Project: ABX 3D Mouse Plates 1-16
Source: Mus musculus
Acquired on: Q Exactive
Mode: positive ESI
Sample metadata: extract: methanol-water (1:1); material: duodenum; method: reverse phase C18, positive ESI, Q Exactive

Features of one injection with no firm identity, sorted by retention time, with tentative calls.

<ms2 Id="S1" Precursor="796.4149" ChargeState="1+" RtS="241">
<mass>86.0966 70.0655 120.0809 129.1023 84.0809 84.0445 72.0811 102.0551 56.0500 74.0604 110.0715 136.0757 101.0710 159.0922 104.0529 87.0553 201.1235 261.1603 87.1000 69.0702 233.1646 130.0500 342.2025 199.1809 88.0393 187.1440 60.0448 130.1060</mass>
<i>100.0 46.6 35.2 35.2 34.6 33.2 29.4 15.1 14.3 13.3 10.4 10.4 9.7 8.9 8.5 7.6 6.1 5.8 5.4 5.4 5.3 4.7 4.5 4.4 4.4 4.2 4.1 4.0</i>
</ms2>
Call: Small ions: 159.0922 C10H11N2+, 136.0757 C8H10NO+, 120.0809 C8H10N+, 110.0715 C5H8N3+, 102.0551 C4H8NO2+, 101.0710 C4H9N2O+, 87.0553 C3H7N2O+, 86.0966 C5H12N+, 84.0809 C5H10N+, 84.0445 C4H6NO+, 74.0604 C3H8NO+, 72.0811 C4H10N+, 70.0655 C4H8N+, 69.0702 C5H9+, 56.0500 C3H6N+. Possible markers: 120.0809 (phenylalanine immonium), 86.0966 (leucine or isoleucine immonium), 84.0809 (lysine or pipecolate immonium).

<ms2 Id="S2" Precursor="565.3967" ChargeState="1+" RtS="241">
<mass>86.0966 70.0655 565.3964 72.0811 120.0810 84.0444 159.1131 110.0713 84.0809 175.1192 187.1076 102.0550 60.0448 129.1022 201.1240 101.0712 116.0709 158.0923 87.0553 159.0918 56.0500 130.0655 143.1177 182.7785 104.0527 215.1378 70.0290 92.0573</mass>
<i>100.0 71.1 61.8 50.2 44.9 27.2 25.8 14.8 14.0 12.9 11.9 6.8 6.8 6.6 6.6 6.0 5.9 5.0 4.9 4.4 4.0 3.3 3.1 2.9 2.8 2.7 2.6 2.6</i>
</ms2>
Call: Tentatively Arg-CA, CC(CCC(=O)NC(CCCNC(=N)N)C(=O)O)C1CCC2C3C(O)CC4CC(O)CCC4(C)C3CC(O)C12C or a related isomer (C30H52N4O6, [M+H]+). Likely class: Steroids and steroid derivatives. A better scan would help confirm this.
Peak assignments: 60.0448 C2H6NO+ | 70.0655 C4H8N+ | 72.0811 C4H10N+ | 84.0444 C4H6NO+ | 84.0809 C5H10N+ | 86.0966 C5H12N+ | 87.0553 C3H7N2O+ | 101.0712 C4H9N2O+ | 102.0550 C4H8NO2+ | 110.0713 C5H8N3+ | 116.0709 C5H10NO2+ | 120.0810 C8H10N+ | 158.0923 C6H12N3O2+ | 159.0918 C10H11N2+ | 159.1131 C7H15N2O2+ | 175.1192 C6H15N4O2+ | 187.1076 C8H15N2O3+ | 201.1240 C9H17N2O3+ | 565.3964 C30H53N4O6+ (precursor)

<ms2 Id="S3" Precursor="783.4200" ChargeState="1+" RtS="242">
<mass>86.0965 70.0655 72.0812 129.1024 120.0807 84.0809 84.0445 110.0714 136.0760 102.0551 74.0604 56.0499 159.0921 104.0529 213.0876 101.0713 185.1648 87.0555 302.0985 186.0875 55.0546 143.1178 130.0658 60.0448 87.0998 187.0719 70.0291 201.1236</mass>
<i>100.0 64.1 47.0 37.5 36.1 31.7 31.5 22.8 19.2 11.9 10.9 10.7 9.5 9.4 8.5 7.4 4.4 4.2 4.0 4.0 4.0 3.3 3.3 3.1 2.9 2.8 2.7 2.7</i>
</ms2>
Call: Small ions: 159.0921 C10H11N2+, 136.0760 C8H10NO+, 120.0807 C8H10N+, 110.0714 C5H8N3+, 102.0551 C4H8NO2+, 101.0713 C4H9N2O+, 86.0965 C5H12N+, 84.0809 C5H10N+, 84.0445 C4H6NO+, 74.0604 C3H8NO+, 72.0812 C4H10N+, 70.0655 C4H8N+, 56.0499 C3H6N+. Possible markers: 136.0760 (tyrosine immonium), 120.0807 (phenylalanine immonium), 110.0714 (histidine immonium).

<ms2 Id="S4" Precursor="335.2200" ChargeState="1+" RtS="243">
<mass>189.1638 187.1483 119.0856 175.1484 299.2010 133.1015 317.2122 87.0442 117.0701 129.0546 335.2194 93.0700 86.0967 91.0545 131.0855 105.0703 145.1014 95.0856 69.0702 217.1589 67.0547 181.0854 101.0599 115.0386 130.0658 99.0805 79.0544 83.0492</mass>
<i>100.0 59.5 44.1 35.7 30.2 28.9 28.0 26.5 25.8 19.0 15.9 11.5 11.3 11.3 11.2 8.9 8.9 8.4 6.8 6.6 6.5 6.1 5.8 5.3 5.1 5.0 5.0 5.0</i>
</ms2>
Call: Small ions: 145.1014 C11H13+, 133.1015 C10H13+, 131.0855 C10H11+, 130.0658 C9H8N+, 129.0546 C6H9O3+, 119.0856 C9H11+, 117.0701 C9H9+, 115.0386 C5H7O3+, 105.0703 C8H9+, 101.0599 C5H9O2+, 99.0805 C6H11O+, 95.0856 C7H11+, 93.0700 C7H9+, 91.0545 C7H7+, 87.0442 C4H7O2+, 86.0967 C5H12N+, 79.0544 C6H7+, 69.0702 C5H9+, 67.0547 C5H7+.

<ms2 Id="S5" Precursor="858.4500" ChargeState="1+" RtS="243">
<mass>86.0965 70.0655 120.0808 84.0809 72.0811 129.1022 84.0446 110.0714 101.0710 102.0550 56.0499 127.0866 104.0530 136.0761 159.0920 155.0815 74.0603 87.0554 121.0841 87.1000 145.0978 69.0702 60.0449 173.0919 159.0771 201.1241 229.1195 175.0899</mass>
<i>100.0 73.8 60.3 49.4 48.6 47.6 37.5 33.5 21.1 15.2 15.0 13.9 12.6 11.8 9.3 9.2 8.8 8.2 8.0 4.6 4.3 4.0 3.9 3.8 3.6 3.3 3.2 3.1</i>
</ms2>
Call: Small ions: 159.0920 C10H11N2+, 155.0815 C7H11N2O2+, 136.0761 C8H10NO+, 127.0866 C6H11N2O+, 120.0808 C8H10N+, 110.0714 C5H8N3+, 102.0550 C4H8NO2+, 101.0710 C4H9N2O+, 87.0554 C3H7N2O+, 86.0965 C5H12N+, 84.0809 C5H10N+, 84.0446 C4H6NO+, 74.0603 C3H8NO+, 72.0811 C4H10N+, 70.0655 C4H8N+, 56.0499 C3H6N+. Possible markers: 120.0808 (phenylalanine immonium), 110.0714 (histidine immonium), 86.0965 (leucine or isoleucine immonium).

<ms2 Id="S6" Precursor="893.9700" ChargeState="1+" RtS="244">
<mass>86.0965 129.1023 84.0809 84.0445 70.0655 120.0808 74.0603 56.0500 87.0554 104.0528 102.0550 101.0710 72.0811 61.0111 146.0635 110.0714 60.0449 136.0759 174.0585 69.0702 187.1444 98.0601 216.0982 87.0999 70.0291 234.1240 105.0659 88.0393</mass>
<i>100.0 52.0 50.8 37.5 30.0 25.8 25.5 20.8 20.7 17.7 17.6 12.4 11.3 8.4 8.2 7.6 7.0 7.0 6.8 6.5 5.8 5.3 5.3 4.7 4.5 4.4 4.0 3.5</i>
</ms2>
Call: Small ions: 136.0759 C8H10NO+, 120.0808 C8H10N+, 110.0714 C5H8N3+, 102.0550 C4H8NO2+, 101.0710 C4H9N2O+, 98.0601 C5H8NO+, 87.0554 C3H7N2O+, 86.0965 C5H12N+, 84.0809 C5H10N+, 84.0445 C4H6NO+, 74.0603 C3H8NO+, 72.0811 C4H10N+, 70.0655 C4H8N+, 69.0702 C5H9+, 60.0449 C2H6NO+, 56.0500 C3H6N+. Possible markers: 120.0808 (phenylalanine immonium), 86.0965 (leucine or isoleucine immonium), 84.0809 (lysine or pipecolate immonium).

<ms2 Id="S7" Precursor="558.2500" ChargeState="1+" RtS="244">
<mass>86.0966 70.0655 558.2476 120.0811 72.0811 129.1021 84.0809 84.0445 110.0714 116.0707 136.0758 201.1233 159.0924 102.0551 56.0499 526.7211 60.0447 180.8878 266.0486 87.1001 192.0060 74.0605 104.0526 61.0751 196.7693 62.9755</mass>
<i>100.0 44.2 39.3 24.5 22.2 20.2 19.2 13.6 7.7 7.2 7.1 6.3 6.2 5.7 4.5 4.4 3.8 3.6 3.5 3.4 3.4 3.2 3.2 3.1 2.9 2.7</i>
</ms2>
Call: Tentative formulas, best first: C21H40N3O14+, score 0.55. If C21H40N3O14+: fragments: 201.1233 C9H17N2O3+, 159.0924 C10H11N2+, 136.0758 C8H10NO+, 120.0811 C8H10N+, 116.0707 C5H10NO2+, 110.0714 C5H8N3+, 102.0551 C4H8NO2+, 86.0966 C5H12N+, 84.0809 C5H10N+, 84.0445 C4H6NO+, 72.0811 C4H10N+, 70.0655 C4H8N+, 56.0499 C3H6N+.

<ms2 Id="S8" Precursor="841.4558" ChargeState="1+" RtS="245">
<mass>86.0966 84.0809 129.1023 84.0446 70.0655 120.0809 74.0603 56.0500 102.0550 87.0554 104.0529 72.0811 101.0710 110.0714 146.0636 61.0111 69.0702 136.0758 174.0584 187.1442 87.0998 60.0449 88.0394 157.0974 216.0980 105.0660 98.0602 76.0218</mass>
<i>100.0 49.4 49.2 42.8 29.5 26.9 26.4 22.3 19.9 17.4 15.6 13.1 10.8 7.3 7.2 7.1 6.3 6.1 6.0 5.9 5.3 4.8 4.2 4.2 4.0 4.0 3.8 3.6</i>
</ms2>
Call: Tentative composition C42H62N7O11+. The selected precursor is its M+1 isotope peak.

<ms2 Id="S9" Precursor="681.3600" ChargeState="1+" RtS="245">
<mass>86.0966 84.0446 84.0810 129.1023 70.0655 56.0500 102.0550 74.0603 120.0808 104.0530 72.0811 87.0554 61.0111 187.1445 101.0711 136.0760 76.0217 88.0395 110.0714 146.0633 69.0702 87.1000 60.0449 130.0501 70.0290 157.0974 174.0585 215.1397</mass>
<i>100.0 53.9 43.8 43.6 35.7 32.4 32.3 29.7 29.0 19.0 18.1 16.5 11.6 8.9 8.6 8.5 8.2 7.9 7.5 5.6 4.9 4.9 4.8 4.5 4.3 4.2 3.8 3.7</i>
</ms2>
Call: Small ions: 136.0760 C8H10NO+, 120.0808 C8H10N+, 110.0714 C5H8N3+, 102.0550 C4H8NO2+, 101.0711 C4H9N2O+, 88.0395 C3H6NO2+, 87.0554 C3H7N2O+, 86.0966 C5H12N+, 84.0810 C5H10N+, 84.0446 C4H6NO+, 74.0603 C3H8NO+, 72.0811 C4H10N+, 70.0655 C4H8N+, 56.0500 C3H6N+. Possible markers: 120.0808 (phenylalanine immonium), 86.0966 (leucine or isoleucine immonium), 84.0810 (lysine or pipecolate immonium).

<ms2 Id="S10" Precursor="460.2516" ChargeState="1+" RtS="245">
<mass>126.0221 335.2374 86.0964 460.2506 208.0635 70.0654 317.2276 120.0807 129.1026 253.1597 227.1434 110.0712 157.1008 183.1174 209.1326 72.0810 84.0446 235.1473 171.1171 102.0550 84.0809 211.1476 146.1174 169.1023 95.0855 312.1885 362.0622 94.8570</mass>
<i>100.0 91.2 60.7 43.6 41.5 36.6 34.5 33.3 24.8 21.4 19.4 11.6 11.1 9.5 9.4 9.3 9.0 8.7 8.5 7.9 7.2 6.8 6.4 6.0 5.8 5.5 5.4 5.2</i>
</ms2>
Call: Tentative composition C26H38NO4S+. This ion alone may not settle the call.
Peak assignments: 70.0654 C4H8N+ | 72.0810 C4H10N+ | 84.0446 C4H6NO+ | 84.0809 C5H10N+ | 86.0964 C5H12N+ | 95.0855 C7H11+ | 102.0550 C4H8NO2+ | 120.0807 C8H10N+ | 126.0221 C2H8NO3S+ | 146.1174 C7H16NO2+ | 157.1008 C12H13+ | 169.1023 C13H13+ | 171.1171 C13H15+ | 183.1174 C14H15+ | 208.0635 C7H14NO4S+ | 209.1326 C16H17+ | 211.1476 C16H19+ | 227.1434 C16H19O+ | 253.1597 C18H21O+ | 317.2276 C24H29+ | 335.2374 C24H31O+ | 460.2506 C26H38NO4S+ (precursor)

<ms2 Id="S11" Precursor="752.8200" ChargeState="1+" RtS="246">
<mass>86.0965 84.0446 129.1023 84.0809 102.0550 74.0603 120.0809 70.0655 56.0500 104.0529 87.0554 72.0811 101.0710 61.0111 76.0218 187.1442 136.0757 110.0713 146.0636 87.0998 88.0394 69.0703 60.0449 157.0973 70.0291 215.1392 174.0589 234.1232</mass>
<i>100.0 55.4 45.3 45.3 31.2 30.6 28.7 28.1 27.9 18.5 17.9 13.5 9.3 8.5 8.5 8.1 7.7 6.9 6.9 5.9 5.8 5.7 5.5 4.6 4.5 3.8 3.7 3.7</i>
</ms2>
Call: Small ions: 136.0757 C8H10NO+, 120.0809 C8H10N+, 110.0713 C5H8N3+, 102.0550 C4H8NO2+, 101.0710 C4H9N2O+, 88.0394 C3H6NO2+, 87.0554 C3H7N2O+, 86.0965 C5H12N+, 84.0809 C5H10N+, 84.0446 C4H6NO+, 74.0603 C3H8NO+, 72.0811 C4H10N+, 70.0655 C4H8N+, 69.0703 C5H9+, 60.0449 C2H6NO+, 56.0500 C3H6N+. Possible markers: 120.0809 (phenylalanine immonium), 86.0965 (leucine or isoleucine immonium), 84.0809 (lysine or pipecolate immonium).

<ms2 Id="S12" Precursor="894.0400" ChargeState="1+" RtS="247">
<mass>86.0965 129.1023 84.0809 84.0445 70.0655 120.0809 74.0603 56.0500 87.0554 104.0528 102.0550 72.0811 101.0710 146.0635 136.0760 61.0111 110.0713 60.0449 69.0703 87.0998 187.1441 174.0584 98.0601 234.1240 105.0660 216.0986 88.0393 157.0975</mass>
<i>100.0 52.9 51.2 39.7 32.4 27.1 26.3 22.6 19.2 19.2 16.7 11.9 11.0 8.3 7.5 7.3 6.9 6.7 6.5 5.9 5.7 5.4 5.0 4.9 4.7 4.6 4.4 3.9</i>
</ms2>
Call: Small ions: 136.0760 C8H10NO+, 120.0809 C8H10N+, 110.0713 C5H8N3+, 102.0550 C4H8NO2+, 101.0710 C4H9N2O+, 98.0601 C5H8NO+, 87.0554 C3H7N2O+, 86.0965 C5H12N+, 84.0809 C5H10N+, 84.0445 C4H6NO+, 74.0603 C3H8NO+, 72.0811 C4H10N+, 70.0655 C4H8N+, 69.0703 C5H9+, 60.0449 C2H6NO+, 56.0500 C3H6N+. Possible markers: 120.0809 (phenylalanine immonium), 86.0965 (leucine or isoleucine immonium), 84.0809 (lysine or pipecolate immonium).

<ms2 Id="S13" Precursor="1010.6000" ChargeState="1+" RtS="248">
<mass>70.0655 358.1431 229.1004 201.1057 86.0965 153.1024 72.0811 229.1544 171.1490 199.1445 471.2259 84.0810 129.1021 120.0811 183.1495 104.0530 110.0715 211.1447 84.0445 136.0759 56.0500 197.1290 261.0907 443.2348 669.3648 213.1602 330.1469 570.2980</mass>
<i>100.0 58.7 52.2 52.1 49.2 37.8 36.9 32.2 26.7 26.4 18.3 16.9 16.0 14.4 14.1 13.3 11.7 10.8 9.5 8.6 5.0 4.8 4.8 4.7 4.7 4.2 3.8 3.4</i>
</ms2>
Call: Small ions: 153.1024 C8H13N2O+, 136.0759 C8H10NO+, 120.0811 C8H10N+, 110.0715 C5H8N3+, 86.0965 C5H12N+, 84.0810 C5H10N+, 84.0445 C4H6NO+, 72.0811 C4H10N+, 70.0655 C4H8N+. Possible markers: 86.0965 (leucine or isoleucine immonium), 84.0810 (lysine or pipecolate immonium), 70.0655 (proline immonium).

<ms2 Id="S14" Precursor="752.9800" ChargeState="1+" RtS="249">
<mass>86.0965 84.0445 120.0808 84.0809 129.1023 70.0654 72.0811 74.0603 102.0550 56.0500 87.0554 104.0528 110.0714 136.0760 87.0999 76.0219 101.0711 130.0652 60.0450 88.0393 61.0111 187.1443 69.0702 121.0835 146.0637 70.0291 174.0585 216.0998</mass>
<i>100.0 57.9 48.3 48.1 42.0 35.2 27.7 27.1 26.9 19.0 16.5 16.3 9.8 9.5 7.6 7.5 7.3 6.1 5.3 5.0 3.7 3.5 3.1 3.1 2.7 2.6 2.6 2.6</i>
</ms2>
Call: Small ions: 136.0760 C8H10NO+, 130.0652 C9H8N+, 120.0808 C8H10N+, 110.0714 C5H8N3+, 102.0550 C4H8NO2+, 101.0711 C4H9N2O+, 88.0393 C3H6NO2+, 87.0554 C3H7N2O+, 86.0965 C5H12N+, 84.0809 C5H10N+, 84.0445 C4H6NO+, 74.0603 C3H8NO+, 72.0811 C4H10N+, 70.0654 C4H8N+, 60.0450 C2H6NO+, 56.0500 C3H6N+. Possible markers: 120.0808 (phenylalanine immonium), 86.0965 (leucine or isoleucine immonium), 84.0809 (lysine or pipecolate immonium).

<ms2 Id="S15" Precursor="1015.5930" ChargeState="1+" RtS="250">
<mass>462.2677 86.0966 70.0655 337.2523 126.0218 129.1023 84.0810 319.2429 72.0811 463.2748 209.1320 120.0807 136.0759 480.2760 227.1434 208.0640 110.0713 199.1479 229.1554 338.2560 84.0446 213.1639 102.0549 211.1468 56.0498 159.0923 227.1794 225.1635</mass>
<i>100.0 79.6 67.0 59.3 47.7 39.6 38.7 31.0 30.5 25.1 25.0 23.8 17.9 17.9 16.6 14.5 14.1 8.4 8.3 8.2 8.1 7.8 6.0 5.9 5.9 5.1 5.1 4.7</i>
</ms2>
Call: Small ions: 159.0923 C10H11N2+, 136.0759 C8H10NO+, 120.0807 C8H10N+, 110.0713 C5H8N3+, 102.0549 C4H8NO2+, 86.0966 C5H12N+, 84.0810 C5H10N+, 84.0446 C4H6NO+, 72.0811 C4H10N+, 70.0655 C4H8N+, 56.0498 C3H6N+. Possible markers: 136.0759 (tyrosine immonium), 120.0807 (phenylalanine immonium), 86.0966 (leucine or isoleucine immonium).

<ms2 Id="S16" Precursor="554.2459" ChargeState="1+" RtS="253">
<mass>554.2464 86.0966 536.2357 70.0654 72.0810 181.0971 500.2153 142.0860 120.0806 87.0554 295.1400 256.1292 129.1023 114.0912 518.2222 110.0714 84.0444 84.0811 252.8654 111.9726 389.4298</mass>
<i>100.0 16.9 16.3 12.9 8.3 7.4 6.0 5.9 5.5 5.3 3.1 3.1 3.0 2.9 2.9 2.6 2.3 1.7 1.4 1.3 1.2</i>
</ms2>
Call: Tentative formulas, best first: C24H36N5O10+, score 0.30. Losses from the precursor: H2O to 536.2357, 3 H2O to 500.2153. Small ions: 120.0806 C8H10N+, 114.0912 C6H12NO+, 110.0714 C5H8N3+, 87.0554 C3H7N2O+, 86.0966 C5H12N+, 84.0811 C5H10N+, 84.0444 C4H6NO+, 72.0810 C4H10N+, 70.0654 C4H8N+. Possible markers: 120.0806 (phenylalanine immonium), 110.0714 (histidine immonium), 86.0966 (leucine or isoleucine immonium).

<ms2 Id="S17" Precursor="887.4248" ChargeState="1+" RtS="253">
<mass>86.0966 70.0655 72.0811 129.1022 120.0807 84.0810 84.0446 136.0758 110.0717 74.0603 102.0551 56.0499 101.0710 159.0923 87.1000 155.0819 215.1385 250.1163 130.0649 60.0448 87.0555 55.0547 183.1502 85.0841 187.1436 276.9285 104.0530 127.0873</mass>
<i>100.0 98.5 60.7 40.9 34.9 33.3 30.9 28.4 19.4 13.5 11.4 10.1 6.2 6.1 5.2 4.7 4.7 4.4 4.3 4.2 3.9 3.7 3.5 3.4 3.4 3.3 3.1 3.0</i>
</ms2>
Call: Small ions: 159.0923 C10H11N2+, 136.0758 C8H10NO+, 120.0807 C8H10N+, 110.0717 C5H8N3+, 102.0551 C4H8NO2+, 101.0710 C4H9N2O+, 86.0966 C5H12N+, 84.0810 C5H10N+, 84.0446 C4H6NO+, 74.0603 C3H8NO+, 72.0811 C4H10N+, 70.0655 C4H8N+, 56.0499 C3H6N+. Possible markers: 136.0758 (tyrosine immonium), 120.0807 (phenylalanine immonium), 110.0717 (histidine immonium).

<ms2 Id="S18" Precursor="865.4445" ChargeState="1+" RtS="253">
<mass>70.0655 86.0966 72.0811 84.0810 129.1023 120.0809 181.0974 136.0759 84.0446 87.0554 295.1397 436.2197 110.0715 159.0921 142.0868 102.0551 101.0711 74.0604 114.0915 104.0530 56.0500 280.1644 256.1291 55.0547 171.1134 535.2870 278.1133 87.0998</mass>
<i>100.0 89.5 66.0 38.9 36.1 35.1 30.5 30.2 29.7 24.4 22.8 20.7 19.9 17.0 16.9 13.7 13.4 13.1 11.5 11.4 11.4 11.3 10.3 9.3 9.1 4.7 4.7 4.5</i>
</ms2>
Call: Small ions: 171.1134 C8H15N2O2+, 159.0921 C10H11N2+, 142.0868 C7H12NO2+, 136.0759 C8H10NO+, 120.0809 C8H10N+, 114.0915 C6H12NO+, 110.0715 C5H8N3+, 102.0551 C4H8NO2+, 101.0711 C4H9N2O+, 87.0554 C3H7N2O+, 86.0966 C5H12N+, 84.0810 C5H10N+, 84.0446 C4H6NO+, 74.0604 C3H8NO+, 72.0811 C4H10N+, 70.0655 C4H8N+, 56.0500 C3H6N+, 55.0547 C4H7+. Possible markers: 159.0921 (tryptophan immonium), 136.0759 (tyrosine immonium), 120.0809 (phenylalanine immonium).

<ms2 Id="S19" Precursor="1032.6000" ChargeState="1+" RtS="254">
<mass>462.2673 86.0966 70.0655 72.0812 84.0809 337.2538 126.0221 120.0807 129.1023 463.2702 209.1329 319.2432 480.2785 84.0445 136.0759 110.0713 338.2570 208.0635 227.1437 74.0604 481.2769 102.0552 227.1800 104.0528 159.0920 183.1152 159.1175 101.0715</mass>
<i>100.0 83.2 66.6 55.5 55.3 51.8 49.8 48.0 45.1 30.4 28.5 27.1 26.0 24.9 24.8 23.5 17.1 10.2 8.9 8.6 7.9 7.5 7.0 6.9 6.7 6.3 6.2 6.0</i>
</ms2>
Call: Small ions: 159.1175 C12H15+, 159.0920 C10H11N2+, 136.0759 C8H10NO+, 120.0807 C8H10N+, 110.0713 C5H8N3+, 102.0552 C4H8NO2+, 101.0715 C4H9N2O+, 86.0966 C5H12N+, 84.0809 C5H10N+, 84.0445 C4H6NO+, 74.0604 C3H8NO+, 72.0812 C4H10N+, 70.0655 C4H8N+. Possible markers: 136.0759 (tyrosine immonium), 120.0807 (phenylalanine immonium), 110.0713 (histidine immonium).
